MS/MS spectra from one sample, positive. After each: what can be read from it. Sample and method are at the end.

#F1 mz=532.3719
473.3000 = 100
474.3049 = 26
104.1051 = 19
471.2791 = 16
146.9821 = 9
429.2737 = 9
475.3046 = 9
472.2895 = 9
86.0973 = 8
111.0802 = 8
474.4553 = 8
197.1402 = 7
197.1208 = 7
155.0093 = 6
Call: A weak lead: LPC O-18:0, C26H56NO6P, [M+Na]+. Confidence 0.61. It comes off at 7.6 min.
Peak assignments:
  473.3000 C23H47NaO6P+
  429.2737 C21H43NaO5P+
  146.9821 C2H5NaO4P+
  111.0802 C7H11O+

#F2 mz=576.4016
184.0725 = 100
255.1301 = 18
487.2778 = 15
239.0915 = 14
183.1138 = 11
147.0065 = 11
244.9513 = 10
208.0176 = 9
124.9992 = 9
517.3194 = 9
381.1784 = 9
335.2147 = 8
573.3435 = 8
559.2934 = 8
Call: Tentative composition C30H59NO7P+. Class: Glycerophospholipids. Confidence 0.80. It comes off at 7.6 min.
Peak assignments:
  184.0725 C5H15NO4P+
  183.1138 C7H20O3P+
  124.9992 C2H6O4P+

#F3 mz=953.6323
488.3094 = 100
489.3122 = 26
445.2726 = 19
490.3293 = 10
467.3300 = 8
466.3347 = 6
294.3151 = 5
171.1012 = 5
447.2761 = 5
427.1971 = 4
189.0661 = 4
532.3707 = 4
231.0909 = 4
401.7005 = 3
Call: A weak lead: LPE O-18:1, C23H48NO6P, [2M+Na]+. This ion alone may not settle the call. Confidence 0.56. It comes off at 7.6 min.
Peak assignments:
  488.3094 C23H48NNaO6P+
  294.3151 C20H40N+

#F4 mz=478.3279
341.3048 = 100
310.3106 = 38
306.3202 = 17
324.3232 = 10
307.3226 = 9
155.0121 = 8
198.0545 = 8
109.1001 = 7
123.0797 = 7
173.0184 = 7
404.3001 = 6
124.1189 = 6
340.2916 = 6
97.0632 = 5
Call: Tentative composition C24H49NO6P+. Class: Glycerophospholipids. Confidence 0.74. It comes off at 7.3 min.
Peak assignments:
  341.3048 C21H41O3+
  310.3106 C20H40NO+
  123.0797 C8H11O+
  109.1001 C8H13+

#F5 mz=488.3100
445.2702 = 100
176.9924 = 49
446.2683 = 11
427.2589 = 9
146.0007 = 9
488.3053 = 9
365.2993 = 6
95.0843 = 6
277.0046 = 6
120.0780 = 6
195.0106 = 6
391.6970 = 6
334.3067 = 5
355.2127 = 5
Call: Ion formula C23H48NNaO6P+; adduct and structure open. A better scan would help confirm this. It comes off at 7.6 min.

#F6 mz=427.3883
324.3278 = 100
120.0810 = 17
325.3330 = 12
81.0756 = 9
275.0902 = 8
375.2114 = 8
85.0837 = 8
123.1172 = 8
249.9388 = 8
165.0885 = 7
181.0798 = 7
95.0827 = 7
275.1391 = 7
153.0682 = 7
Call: C25H51N2O3+; most likely C25H50N2O3 as [M+H]+. No structure assigned. It comes off at 7.4 min.

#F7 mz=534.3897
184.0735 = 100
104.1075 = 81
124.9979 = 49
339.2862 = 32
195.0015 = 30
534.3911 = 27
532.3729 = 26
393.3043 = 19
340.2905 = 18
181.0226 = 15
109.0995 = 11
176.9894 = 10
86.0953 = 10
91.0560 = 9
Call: Likely the lipid LPC O-20:2 (C28H56NO6P, [M+H]+). It comes off at 7.3 min.

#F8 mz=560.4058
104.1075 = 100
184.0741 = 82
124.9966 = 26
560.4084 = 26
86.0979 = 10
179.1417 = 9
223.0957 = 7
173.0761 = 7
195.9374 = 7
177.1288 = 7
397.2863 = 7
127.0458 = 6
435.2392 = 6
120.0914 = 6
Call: Ion formula C30H59NO6P+; adduct and structure open. It comes off at 7.4 min.

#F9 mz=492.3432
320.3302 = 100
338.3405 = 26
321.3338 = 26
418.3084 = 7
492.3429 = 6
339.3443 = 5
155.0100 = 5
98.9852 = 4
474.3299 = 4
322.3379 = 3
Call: Likely the lipid LPE O-20:2 (C25H50NO6P, [M+H]+). Confidence 0.88. It comes off at 7.7 min.
Peak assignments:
  492.3429 precursor
  418.3084 C22H45NO4P+
  338.3405 C22H44NO+
  320.3302 C22H42N+
  155.0100 C3H8O5P+

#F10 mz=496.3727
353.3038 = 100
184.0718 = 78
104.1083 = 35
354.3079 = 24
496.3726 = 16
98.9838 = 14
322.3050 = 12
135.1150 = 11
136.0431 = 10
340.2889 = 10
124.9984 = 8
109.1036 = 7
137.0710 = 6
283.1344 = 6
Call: Tentative composition C25H55NO6P+. A better scan would help confirm this. It comes off at 7.2 min.

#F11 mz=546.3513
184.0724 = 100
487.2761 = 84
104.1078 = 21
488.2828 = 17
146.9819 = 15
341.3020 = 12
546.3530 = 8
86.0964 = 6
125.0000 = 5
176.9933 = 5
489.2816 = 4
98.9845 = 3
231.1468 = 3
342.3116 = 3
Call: Ion formula C26H54NNaO7P+; adduct and structure open. It comes off at 7.4 min.

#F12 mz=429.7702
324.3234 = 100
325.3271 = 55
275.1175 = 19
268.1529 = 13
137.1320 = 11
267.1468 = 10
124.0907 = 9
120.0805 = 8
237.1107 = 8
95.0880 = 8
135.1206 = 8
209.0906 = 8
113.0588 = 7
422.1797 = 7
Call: Fragments with one fitting formula: 137.1320 C10H17+, 120.0805 C8H10N+. No formula scored well. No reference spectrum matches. It comes off at 7.4 min.

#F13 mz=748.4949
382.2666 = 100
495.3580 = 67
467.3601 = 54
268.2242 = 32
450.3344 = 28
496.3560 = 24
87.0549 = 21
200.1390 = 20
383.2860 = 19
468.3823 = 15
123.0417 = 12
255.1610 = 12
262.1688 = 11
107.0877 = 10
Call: Tentative composition C38H66N7O8+. This ion alone may not settle the call. Confidence 0.81. It comes off at 7.3 min.
Peak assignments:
  495.3580 C31H47N2O3+
  468.3823 C31H50NO2+
  383.2860 C16H39N4O6+
  268.2242 C12H26N7+
  255.1610 C17H21NO+•
  200.1390 C9H18N3O2+
  87.0549 C3H7N2O+

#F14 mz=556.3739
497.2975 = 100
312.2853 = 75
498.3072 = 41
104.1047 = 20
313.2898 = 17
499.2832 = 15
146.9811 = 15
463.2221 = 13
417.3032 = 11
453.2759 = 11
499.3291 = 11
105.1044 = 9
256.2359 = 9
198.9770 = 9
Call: Ion formula C28H56NNaO6P+; adduct and structure open. This ion alone may not settle the call. It comes off at 7.2 min.

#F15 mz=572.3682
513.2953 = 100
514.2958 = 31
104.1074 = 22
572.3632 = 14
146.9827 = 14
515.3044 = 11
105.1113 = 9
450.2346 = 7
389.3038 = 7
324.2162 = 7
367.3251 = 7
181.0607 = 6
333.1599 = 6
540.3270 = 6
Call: Likely the lipid LPC 20:1 (C28H56NO7P, [M+Na]+). Confidence 0.73. It comes off at 7.5 min.
Peak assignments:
  572.3632 precursor
  513.2953 C25H47NaO7P+
  389.3038 C25H41O3+
  324.2162 C18H30NO4+
  104.1074 C5H14NO+

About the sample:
Species: Homo sapiens
Acquired on: maXis
Preparation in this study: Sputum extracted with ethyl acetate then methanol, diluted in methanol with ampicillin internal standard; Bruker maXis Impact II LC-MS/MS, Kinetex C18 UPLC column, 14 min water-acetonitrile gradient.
Material: sputum
Method: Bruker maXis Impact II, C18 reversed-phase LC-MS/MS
Clinical group: cystic fibrosis
Extract: ethyl acetate and methanol
Data set: Longitudinal CF Sputum Samples
